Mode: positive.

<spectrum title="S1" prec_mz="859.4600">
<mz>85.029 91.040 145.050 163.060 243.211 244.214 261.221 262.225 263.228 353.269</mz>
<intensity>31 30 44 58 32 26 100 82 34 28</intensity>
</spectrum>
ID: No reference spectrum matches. No confident formula. Fragments with one fitting formula: 91.040 C3H7O3+, 85.029 C4H5O2+. RT 12.6 min.

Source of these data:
Species: Nostoc punctiforme
Instrument: Q Exactive
Preparation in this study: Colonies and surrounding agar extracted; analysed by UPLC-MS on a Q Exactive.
Sample: extract: colony and surrounding agar; genotype: pks2 knockout; strain: ATCC 29133 (PCC 73102)
Title: Nostoc punctiforme ATCC 29133
